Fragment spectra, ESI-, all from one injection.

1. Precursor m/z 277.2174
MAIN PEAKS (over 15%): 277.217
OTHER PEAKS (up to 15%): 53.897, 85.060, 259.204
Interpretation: Ion formula C18H29O2-; adduct and structure open. CE 27.5.

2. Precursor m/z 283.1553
MAIN PEAKS (over 15%): 59.014 [C2H3O2-]
OTHER PEAKS (up to 15%): 96.960, 223.133
Interpretation: Ion C15H23O5-, likely [M-H]- of C15H24O5; structure open. Confidence 0.88. CE 27.5.

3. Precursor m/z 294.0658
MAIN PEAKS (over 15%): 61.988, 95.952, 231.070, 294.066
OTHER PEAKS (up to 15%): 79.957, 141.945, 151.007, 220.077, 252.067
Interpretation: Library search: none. Candidate ion formulas, none certain: C10H16NO7S- (score 0.53, explains 94%). CE 27.5.

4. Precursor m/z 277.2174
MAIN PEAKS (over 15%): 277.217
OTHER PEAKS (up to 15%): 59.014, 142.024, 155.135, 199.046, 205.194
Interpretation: Tentative composition C18H29O2-. CE 27.5.

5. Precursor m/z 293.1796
MAIN PEAKS (over 15%): 96.960 [HO4S-], 293.180 [precursor]
OTHER PEAKS (up to 15%): 171.103, 275.202
Interpretation: Ion C14H29O4S-, likely [M-H]- of C14H30O4S; structure open. Class: Organic sulfuric acids and derivatives. Confidence 0.89. CE 27.5.
Chance of each structure for C14H30O4S [M-H]-: sodium-tetradecyl-sulfate, CCCCC(CC)CCC(CC(C)C)OS(=O)(=O)O (0.49); Myristyl sulfate, CCCCCCCCCCCCCCOS(=O)(=O)O (0.06); none of these (0.45)

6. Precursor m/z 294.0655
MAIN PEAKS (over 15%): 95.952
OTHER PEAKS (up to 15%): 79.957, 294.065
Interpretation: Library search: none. Candidate ion formulas, none certain: C10H16NO7S- (score 0.77, explains 93%). The first would be C10H17NO7S as [M-H]-. CE 27.5.

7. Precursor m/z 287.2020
MAIN PEAKS (over 15%): 287.202 [precursor]
OTHER PEAKS (up to 15%): 50.990, 59.014 [C2H3O2-], 82.039, 104.012, 113.058, 173.134 [C13H17-]
Interpretation: Tentative composition C19H27O2-. Confidence 0.73. CE 27.5.

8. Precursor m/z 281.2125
MAIN PEAKS (over 15%): 171.103 [C9H15O3-], 263.202 [C17H27O2- (loss of H2O)], 281.213 [precursor]
OTHER PEAKS (up to 15%): 125.097, 167.117, 195.139
Interpretation: Tentatively the lipid FA 17:2;O (C17H30O3, [M-H]-). Confidence 0.64. CE 27.5.

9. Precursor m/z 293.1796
MAIN PEAKS (over 15%): 96.960 [HO4S-], 293.179 [precursor]
OTHER PEAKS (up to 15%): 171.103 [C9H15O3-], 183.103, 235.171, 275.202
Interpretation: Ion C14H29O4S-, likely [M-H]- of C14H30O4S; structure open. Confidence 0.88. CE 27.5.
Chance of each structure for C14H30O4S [M-H]-: sodium-tetradecyl-sulfate, CCCCC(CC)CCC(CC(C)C)OS(=O)(=O)O (0.49); Myristyl sulfate, CCCCCCCCCCCCCCOS(=O)(=O)O (0.06); none of these (0.45)

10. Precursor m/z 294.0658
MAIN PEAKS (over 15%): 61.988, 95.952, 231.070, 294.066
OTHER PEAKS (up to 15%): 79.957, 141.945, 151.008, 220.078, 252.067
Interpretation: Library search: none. Candidate ion formulas, none certain: C10H16NO7S- (score 0.49, explains 88%). CE 27.5.

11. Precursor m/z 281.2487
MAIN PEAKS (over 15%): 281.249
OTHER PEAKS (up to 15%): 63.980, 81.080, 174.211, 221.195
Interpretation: Ion C18H33O2-, likely [M-H]- of C18H34O2; structure open. CE 27.5.

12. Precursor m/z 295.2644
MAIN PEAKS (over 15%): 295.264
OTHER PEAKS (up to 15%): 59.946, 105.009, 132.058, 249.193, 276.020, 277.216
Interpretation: Tentative composition C19H35O2-. CE 27.5.

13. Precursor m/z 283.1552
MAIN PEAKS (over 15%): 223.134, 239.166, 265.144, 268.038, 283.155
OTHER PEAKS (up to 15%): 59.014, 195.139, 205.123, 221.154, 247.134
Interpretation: Ion formula C15H23O5-; adduct and structure open. CE 27.5.

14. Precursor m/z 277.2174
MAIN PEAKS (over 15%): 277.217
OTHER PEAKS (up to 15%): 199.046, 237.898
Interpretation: Tentative composition C18H29O2-. CE 27.5.

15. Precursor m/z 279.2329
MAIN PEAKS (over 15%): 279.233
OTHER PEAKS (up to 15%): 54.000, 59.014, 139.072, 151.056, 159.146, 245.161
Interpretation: Tentative composition C18H31O2-. CE 27.5.

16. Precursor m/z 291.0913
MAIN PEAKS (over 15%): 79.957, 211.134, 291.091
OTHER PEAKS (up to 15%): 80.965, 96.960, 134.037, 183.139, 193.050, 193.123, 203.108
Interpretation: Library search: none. Candidate ion formulas, none certain: C12H19O6S- (score 0.54, explains 82%). Under C12H19O6S-: peaks explained: 211.134 C12H19O3-, 183.139 C11H19O2-, 96.960 HO4S-, 80.965 HO3S-. Losses from the precursor: SO3 to 211.134. CE 27.5.

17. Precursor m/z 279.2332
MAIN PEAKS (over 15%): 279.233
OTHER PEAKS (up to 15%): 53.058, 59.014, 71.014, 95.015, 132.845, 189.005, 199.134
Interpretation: Tentative composition C18H31O2-. CE 27.5.

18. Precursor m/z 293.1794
MAIN PEAKS (over 15%): 96.960 [HO4S-], 293.179 [precursor]
OTHER PEAKS (up to 15%): 220.147, 221.154, 275.202
Interpretation: Ion C14H29O4S-, likely [M-H]- of C14H30O4S; structure open. Class: Organic sulfuric acids and derivatives. Confidence 0.95. CE 27.5.
Chance of each structure for C14H30O4S [M-H]-: Myristyl sulfate, CCCCCCCCCCCCCCOS(=O)(=O)O (0.30); sodium-tetradecyl-sulfate, CCCCC(CC)CCC(CC(C)C)OS(=O)(=O)O (0.11); none of these (0.59)

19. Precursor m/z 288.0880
MAIN PEAKS (over 15%): 94.030 [C5H4NO-], 124.040 [C6H6NO2-]
OTHER PEAKS (up to 15%): 66.035, 288.086 [precursor]
Interpretation: Tentative composition C15H14NO5-. Confidence 0.80. CE 27.5.

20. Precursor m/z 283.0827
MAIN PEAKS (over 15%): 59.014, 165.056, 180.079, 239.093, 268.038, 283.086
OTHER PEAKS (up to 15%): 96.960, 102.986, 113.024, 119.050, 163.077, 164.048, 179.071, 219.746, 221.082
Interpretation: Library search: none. Formula: undetermined. Losses from the precursor: CO2 to 239.093. By mass alone: 59.014 C2H3O2-. CE 27.5.

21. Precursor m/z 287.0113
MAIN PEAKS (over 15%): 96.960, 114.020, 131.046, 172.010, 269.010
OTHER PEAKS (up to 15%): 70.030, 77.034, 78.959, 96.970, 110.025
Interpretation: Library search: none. Formula: undetermined. By mass alone: 110.025 C5H4NO2-, 70.030 C3H4NO-. CE 27.5.

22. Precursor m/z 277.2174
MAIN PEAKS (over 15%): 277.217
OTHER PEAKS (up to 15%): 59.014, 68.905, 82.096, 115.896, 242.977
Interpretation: Ion formula C18H29O2-; adduct and structure open. CE 27.5.

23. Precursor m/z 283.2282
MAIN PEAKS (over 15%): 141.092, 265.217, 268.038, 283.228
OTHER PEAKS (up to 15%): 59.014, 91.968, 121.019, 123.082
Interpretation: Ion formula C17H31O3-; adduct and structure open. CE 27.5.

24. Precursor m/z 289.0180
MAIN PEAKS (over 15%): 115.004 [C4H3O4-], 133.014 [C4H5O5-]
OTHER PEAKS (up to 15%): 71.014 [C3H3O2-], 289.018 [precursor]
Interpretation: Tentative composition C10H9O10-. Confidence 0.56. CE 27.5.
Chance of each structure for C10H10O10 [M-H]-: O=CCC1(O)CC(=O)OC(C(=O)O)CC(=O)OOC1=O (0.10); 1,4,7,10,13-pentaoxacyclopentadecane-2,5,8,11,14-pentone, O=C1COC(=O)COC(=O)COC(=O)COC(=O)CO1 (0.04); none of these (0.86)

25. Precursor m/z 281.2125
MAIN PEAKS (over 15%): 83.050 [C5H7O-], 281.212 [precursor]
OTHER PEAKS (up to 15%): 56.062, 59.014 [C2H3O2-], 70.098, 71.014 [C3H3O2-], 81.035 [C5H5O-], 85.029, 113.097 [C7H13O-], 134.919, 183.176 [C12H23O- (loss of C5H6O2)], 195.175, 209.191 [C14H25O- (loss of C3H4O2)], 235.207, 237.222 [C16H29O- (loss of CO2)], 262.073, 263.202 [C17H27O2- (loss of H2O)]
Interpretation: Tentatively the lipid FA 17:2;O (C17H30O3, [M-H]-). Confidence 0.64. CE 27.5.

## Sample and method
Species named by the depositors: Coptis chinensis
MS platform: Q Exactive
Study: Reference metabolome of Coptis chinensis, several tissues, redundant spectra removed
